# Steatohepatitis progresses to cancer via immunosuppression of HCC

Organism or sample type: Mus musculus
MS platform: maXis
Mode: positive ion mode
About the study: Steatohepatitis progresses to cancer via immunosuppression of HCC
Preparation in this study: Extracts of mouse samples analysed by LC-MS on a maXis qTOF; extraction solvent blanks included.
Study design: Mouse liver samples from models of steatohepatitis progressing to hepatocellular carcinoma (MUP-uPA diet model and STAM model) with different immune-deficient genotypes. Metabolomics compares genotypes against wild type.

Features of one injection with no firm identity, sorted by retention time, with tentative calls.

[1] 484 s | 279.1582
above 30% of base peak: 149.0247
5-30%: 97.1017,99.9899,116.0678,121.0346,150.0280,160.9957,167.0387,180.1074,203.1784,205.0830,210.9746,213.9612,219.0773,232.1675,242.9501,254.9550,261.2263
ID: C16H23O4+; most likely C16H22O4 as [M+H]+. No structure assigned. Much of the strong signal is not assigned to this ion.

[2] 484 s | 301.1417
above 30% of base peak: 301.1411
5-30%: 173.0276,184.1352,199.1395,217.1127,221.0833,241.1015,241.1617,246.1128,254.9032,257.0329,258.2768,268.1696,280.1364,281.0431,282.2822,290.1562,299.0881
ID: Tentative composition C16H22NaO4+. This scan alone may not settle the call. Much of the strong signal is not assigned to this ion.

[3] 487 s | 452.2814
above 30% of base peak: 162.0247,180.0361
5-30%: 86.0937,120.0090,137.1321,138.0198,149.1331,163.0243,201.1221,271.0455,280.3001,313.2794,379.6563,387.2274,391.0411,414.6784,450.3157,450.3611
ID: Tentative composition C25H42NO4S+. This scan alone may not settle the call. Much of the strong signal is not assigned to this ion.

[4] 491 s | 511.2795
above 30% of base peak: 95.0848,339.2870,385.2769,509.2612
5-30%: 81.0698 [C6H9+],93.0698 [C7H9+],97.1011 [C7H13+],127.0154,133.0996,147.1185,154.0959,183.0443 [C12H7O2+],184.0736,199.9889,201.0541,280.0184,311.2473,386.2742
ID: Tentative composition C25H45NaO7P+. Another ion of the same compound would help confirm this.

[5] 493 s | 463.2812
above 30% of base peak: 337.2726 [C21H37O3+]
5-30%: 183.0405 [C5H12O5P+],201.0527,338.2754
below 5%: 95.0916,109.1019,123.1166,147.1148,153.1189,183.1372,215.1823,263.2366,339.2822,371.3037,445.2707,450.2799,461.1793,461.3325
ID: [M+H]+ of C23H43O7P; a weak lead is CCCCCC=CCC=CCCCCCCCC(=O)OCC(O)COP(=O)(O)OCC or something close to it. Likely class: Glycerophospholipids.
Candidates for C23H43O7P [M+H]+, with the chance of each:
  41% CCCCCC=CCC=CCCCCCCCC(=O)OCC(O)COP(=O)(O)OCC
  5% CCCCCC=CCC=CCCCCCCCC(=O)OC(CO)COP(=O)(O)OCC (in silico)
  54% something else

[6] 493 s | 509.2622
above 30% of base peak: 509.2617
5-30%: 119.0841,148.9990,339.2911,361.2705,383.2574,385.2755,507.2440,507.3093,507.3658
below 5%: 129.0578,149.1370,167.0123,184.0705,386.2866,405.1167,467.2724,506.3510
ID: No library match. Formula: undetermined.

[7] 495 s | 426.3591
above 30% of base peak: 426.3571 [C25H48NO4+ (precursor)]
5-30%: 85.0286 [C4H5O2+],86.0314
below 5%: 83.0846 [C6H11+],93.0702 [C7H9+],97.0650 [C6H9O+],139.0959,145.1086,170.0307,213.1106 [C11H17O4+],221.1296,255.1575 [C14H23O4+],307.1895,311.2087,355.2077,359.6993,376.1367,405.8484
ID: Tentative composition C25H48NO4+. Likely class: Fatty Acyls.

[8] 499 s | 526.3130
above 30% of base peak: 341.3064 [C21H41O3+]
5-30%: 88.0404 [C3H6NO2+],98.9856 [H4O4P+],106.0494 [C3H8NO3+],155.0114,184.0724 [C5H15NO4P+],185.0785,257.0137,337.2759 [C21H37O3+],342.3083,354.3039,421.2678 [C21H42O6P+],508.2996 [C24H47NO8P+],509.2916 [C24H46O9P+],524.3651,526.3159 [C24H49NO9P+ (precursor)]
below 5%: 242.0505,362.2112
ID: Probably LPS 18:0, C24H48NO9P, as [M+H]+.

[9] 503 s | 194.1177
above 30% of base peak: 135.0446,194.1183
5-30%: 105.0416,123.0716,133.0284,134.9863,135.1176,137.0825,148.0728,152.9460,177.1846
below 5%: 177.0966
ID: C11H16NO2+; most likely C11H15NO2 as [M+H]+. No structure assigned.

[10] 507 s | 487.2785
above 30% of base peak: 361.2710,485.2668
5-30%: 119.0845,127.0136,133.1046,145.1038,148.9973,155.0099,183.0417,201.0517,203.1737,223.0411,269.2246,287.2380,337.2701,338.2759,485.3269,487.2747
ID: Tentative composition C25H44O7P+. This scan alone may not settle the call.

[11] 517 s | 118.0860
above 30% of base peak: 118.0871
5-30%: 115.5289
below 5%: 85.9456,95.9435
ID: Composition C5H12NO2+; not identified further. This scan alone may not settle the call.

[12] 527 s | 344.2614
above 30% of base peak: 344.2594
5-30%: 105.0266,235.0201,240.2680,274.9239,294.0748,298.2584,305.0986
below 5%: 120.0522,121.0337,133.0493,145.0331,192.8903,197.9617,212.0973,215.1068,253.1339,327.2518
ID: Tentative composition C19H38NO2S+. This scan alone may not settle the call.

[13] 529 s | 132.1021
above 30% of base peak: 86.0956 [C5H12N+],132.1021 [C6H14NO2+ (precursor)]
5-30%: 87.1008,115.9631
below 5%: 111.0014
ID: [M+H]+ of C6H13NO2; a weak lead is Leucine, CC(C)CC(N)C(=O)O or something close to it. Likely class: Carboxylic acids and derivatives.
Candidates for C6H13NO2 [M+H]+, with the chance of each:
  65% Leucine, CC(C)CC(N)C(=O)O
  5% Isoleucine, CCC(C)C(N)C(=O)O
  30% something else

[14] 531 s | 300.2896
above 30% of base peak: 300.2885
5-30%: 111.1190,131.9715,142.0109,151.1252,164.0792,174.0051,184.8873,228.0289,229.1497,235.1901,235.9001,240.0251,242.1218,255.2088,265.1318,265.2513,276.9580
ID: Tentative composition C18H38NO2+. Much of the strong signal is not assigned to this ion.

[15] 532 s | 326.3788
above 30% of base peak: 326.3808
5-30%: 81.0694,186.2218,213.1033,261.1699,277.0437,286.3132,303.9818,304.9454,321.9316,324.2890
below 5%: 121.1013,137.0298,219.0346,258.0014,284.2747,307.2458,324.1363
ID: Tentative composition C22H48N+. This scan alone may not settle the call.

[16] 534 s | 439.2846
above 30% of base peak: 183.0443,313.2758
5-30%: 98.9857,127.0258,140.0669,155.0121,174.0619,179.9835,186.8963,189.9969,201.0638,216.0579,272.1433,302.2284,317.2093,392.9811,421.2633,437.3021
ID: Tentative composition C21H44O7P+. This scan alone may not settle the call.

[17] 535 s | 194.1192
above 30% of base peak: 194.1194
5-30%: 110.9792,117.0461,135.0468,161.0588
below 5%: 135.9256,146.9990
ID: Composition C11H16NO2+; not identified further. This scan alone may not settle the call.

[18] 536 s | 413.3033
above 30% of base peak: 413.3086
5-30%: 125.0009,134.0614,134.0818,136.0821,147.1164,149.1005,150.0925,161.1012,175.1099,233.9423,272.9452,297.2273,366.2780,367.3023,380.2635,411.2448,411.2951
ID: Composition C27H41O3+; not identified further. This scan alone may not settle the call.

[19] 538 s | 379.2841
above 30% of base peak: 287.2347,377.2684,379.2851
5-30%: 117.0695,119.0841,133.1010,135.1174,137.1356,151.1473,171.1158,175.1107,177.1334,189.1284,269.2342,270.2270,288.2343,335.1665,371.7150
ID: Tentative composition C23H39O4+.

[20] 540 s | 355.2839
above 30% of base peak: 263.2380 [C18H31O+]
5-30%: 81.0688 [C6H9+],91.0556 [C7H7+],109.0652 [C7H9O+],109.0993,150.1053,165.1372,165.1680,169.0498,193.1594 [C13H21O+],204.9900,252.1849,264.2430,271.1959,288.9236,331.8354,351.9262,355.2882
ID: Tentative composition C21H39O4+.

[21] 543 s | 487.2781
above 30% of base peak: 485.2750,487.2804 [C23H45NaO7P+ (precursor)]
5-30%: 95.0838,109.1016 [C8H13+],148.9968 [C2H7NaO4P+],150.0322,154.0615,193.0843,197.0805 [C10H13O4+],339.2821,340.3084,363.2838 [C21H40NaO3+],364.2888,379.2935 [C20H44O4P+],467.3006,469.4114,472.2410,485.2234
ID: C23H45NaO7P+; most likely C23H45O7P as [M+Na]+. No structure assigned. Another ion of the same compound would help confirm this.

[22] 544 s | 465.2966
above 30% of base peak: 339.2913 [C21H39O3+]
5-30%: 81.0704 [C6H9+],95.0860 [C7H11+],111.1185,159.8874,183.0414 [C5H12O5P+],201.0485,337.2892 [C18H42O3P+],340.2975,343.1952,362.1953,401.2663 [C18H42O7P+],417.2329,463.2399
below 5%: 97.0635 [C6H9O+],135.1188,155.0088 [C3H8O5P+],187.1417
ID: Tentative composition C23H46O7P+. Likely class: Glycerophospholipids.
Candidates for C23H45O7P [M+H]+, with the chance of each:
  38% CCCCCCCCC=CCCCCCCCC(=O)OCC(O)COP(=O)(O)OCC
  6% CCCCCCCCC=CCCCCCCCC(=O)OCC(O)COP(=O)(OC)OC
  56% something else

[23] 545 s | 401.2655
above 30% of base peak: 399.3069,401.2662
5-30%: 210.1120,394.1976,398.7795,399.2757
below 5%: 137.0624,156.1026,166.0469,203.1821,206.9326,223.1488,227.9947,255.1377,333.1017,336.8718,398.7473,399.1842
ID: Tentative composition C23H38NaO4+. This scan alone may not settle the call.

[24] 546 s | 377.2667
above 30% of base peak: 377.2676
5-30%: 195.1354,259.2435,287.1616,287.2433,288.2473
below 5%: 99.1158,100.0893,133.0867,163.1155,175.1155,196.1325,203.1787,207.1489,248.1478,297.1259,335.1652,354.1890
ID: Tentative composition C23H37O4+. This scan alone may not settle the call.

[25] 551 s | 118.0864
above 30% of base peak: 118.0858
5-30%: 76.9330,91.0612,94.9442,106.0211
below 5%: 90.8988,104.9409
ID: Tentative composition C5H12NO2+.
